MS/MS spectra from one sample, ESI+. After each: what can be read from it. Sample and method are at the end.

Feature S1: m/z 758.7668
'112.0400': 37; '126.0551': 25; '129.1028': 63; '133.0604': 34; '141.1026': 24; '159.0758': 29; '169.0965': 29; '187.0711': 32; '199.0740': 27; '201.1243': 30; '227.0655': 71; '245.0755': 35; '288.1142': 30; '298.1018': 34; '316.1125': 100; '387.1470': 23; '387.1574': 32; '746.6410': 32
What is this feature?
Low-mass fragments fit 112.0400 C5H6NO2+. The spectrum may be mixed. Observed at 492 s. Energy setting: 15.

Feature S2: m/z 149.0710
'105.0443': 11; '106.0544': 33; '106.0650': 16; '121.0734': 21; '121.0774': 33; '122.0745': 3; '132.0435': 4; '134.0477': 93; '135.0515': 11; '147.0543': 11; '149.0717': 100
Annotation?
Neutral losses: CO to 121.0774, HNCO to 106.0650. Low-mass fragments fit 106.0650 C7H8N+. Observed at 501 s. Energy setting: 15.

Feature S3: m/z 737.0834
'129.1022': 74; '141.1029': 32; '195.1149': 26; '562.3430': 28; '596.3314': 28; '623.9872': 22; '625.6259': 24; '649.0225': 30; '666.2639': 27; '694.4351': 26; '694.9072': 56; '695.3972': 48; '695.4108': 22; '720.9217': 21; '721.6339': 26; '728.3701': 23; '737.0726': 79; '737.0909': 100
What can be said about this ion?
No confident match or formula. The spectrum may be mixed. Observed at 521 s. Energy setting: 15.

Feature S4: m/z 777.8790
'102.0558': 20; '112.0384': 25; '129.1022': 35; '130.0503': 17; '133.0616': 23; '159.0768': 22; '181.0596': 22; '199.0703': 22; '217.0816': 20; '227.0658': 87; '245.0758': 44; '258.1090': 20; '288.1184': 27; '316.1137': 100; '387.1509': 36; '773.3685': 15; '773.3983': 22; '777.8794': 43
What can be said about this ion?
Low-mass fragments fit 130.0503 C5H8NO3+, 102.0558 C4H8NO2+. The spectrum may be mixed. Observed at 483 s. Energy setting: 15.

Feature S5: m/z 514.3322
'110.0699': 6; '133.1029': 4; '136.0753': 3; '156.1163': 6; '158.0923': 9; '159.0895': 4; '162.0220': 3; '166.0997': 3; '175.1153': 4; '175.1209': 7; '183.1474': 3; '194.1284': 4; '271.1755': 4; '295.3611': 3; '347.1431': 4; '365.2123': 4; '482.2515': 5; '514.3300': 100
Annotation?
Low-mass fragments fit 158.0923 C6H12N3O2+. Observed at 514 s. Energy setting: 15.

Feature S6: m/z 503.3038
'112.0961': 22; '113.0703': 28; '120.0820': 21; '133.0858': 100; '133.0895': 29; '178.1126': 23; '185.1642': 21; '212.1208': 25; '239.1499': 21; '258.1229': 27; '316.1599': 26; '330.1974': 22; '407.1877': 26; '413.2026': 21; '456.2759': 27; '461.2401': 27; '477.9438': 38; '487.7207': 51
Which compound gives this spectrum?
Low-mass fragments fit 120.0820 C8H10N+. Observed at 510 s. Energy setting: 15.

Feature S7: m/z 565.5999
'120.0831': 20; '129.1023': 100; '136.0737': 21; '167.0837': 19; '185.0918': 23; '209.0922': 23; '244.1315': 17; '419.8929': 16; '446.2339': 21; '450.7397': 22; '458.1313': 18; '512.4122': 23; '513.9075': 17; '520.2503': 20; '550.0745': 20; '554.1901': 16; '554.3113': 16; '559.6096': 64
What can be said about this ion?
Reads as multiply charged ion. Another ion of the same compound would help confirm this. Confidence 0.90. The spectrum may be mixed. Observed at 476 s. Energy setting: 15.

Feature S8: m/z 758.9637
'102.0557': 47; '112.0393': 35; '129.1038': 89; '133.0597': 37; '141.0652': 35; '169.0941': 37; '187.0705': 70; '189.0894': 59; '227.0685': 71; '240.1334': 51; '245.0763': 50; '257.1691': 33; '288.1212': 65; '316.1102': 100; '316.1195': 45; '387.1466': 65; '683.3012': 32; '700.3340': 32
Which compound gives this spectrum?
Low-mass fragments fit 129.1038 C6H13N2O+, 112.0393 C5H6NO2+, 102.0557 C4H8NO2+. The spectrum may be mixed. Observed at 482 s. Energy setting: 15.

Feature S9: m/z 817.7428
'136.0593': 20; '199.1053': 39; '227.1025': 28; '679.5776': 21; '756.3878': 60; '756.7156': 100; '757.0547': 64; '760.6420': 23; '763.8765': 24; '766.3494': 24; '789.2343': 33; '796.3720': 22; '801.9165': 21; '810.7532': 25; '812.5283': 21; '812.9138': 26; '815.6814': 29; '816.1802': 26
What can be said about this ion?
No confident match or formula. The spectrum may be mixed. Observed at 513 s. Energy setting: 15.

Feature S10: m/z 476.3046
'117.0908': 4 <C6H13O2+>; '129.1017': 4; '133.0860': 100 <C6H13O3+ from *CCOCCOCCO>; '134.0888': 9; '177.1120': 35 <C8H17O4+ from *CCOCCOCCOCCO>; '265.1616': 5; '283.1731': 4; '371.2243': 4; '376.7160': 3; '415.2534': 10 <C18H39O10+ from *OCCOCCOCCOCCOCCOCCOCCOCCOCCO>; '459.2770': 54; '460.2757': 7 <C19H42NO11+ loss of CH4>; '460.2890': 7
Annotation?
Likely decaethylene glycol, OCCOCCOCCOCCOCCOCCOCCOCCOCCOCCO (C20H42O11, [M+NH4]+). Confidence 0.84. Observed at 484 s. Energy setting: 15.
Candidates for C20H42O11 [M+NH4]+, with the chance of each: decaethylene glycol, OCCOCCOCCOCCOCCOCCOCCOCCOCCOCCO: 84% | something else: 16%

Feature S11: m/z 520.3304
'110.0726': 4; '111.1468': 6; '133.0861': 100 <C6H13O3+ from *CCOCCOCCO>; '134.0896': 8; '134.9576': 6; '161.1160': 5; '177.1136': 40 <C8H17O4+ from *CCOCCOCCOCCO>; '221.1379': 8 <C10H21O5+ from *CCOCCOCCOCCOCCO>; '265.1648': 7 <C12H25O6+ from *CCOCCOCCOCCOCCOCCO>; '275.0291': 5; '415.2505': 8; '430.7299': 5; '459.2729': 5; '503.3030': 76; '504.3018': 10 <C21H46NO12+ loss of CH4>; '504.3184': 5; '505.3130': 4; '520.3349': 7 <precursor>
What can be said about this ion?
Likely undecaethylene glycol, OCCOCCOCCOCCOCCOCCOCCOCCOCCOCCOCCO (C22H46O12, [M+NH4]+). A better scan would help confirm this. Confidence 0.76. Observed at 508 s. Energy setting: 15.
Candidates for C22H46O12 [M+NH4]+, with the chance of each: undecaethylene glycol, OCCOCCOCCOCCOCCOCCOCCOCCOCCOCCOCCO: 76% | something else: 24%

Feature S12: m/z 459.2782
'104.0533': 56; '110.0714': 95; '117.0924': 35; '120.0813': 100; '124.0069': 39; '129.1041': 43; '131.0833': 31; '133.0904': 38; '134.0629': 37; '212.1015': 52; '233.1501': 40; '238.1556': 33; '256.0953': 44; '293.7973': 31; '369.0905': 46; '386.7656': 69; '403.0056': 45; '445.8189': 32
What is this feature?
Low-mass fragments fit 120.0813 C8H10N+, 117.0924 C6H13O2+. Observed at 485 s. Energy setting: 15.

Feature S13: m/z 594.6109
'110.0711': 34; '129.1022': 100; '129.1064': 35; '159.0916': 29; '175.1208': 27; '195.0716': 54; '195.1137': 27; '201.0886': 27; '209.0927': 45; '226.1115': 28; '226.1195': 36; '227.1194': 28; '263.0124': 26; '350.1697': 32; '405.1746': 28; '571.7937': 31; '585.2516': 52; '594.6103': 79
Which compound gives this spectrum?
Low-mass fragments fit 159.0916 C10H11N2+. The spectrum may be mixed. Observed at 526 s. Energy setting: 15.

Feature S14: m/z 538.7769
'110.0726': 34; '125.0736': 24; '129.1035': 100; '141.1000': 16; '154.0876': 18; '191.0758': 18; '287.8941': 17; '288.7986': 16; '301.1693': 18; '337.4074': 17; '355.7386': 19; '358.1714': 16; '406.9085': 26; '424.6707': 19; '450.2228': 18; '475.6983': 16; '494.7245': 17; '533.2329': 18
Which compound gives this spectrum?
Low-mass fragments fit 154.0876 C8H12NO2+, 129.1035 C6H13N2O+. The spectrum may be mixed. Observed at 500 s. Energy setting: 15.

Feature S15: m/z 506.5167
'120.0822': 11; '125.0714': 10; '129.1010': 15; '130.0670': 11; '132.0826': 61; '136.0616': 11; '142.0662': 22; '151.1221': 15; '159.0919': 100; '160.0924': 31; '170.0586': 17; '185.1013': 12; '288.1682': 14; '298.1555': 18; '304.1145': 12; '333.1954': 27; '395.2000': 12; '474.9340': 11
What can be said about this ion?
Low-mass fragments fit 159.0919 C10H11N2+, 142.0662 C10H8N+, 120.0822 C8H10N+. The spectrum may be mixed. Observed at 503 s. Energy setting: 15.

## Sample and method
Mass spectrometer: Waters SYNAPT G2-S
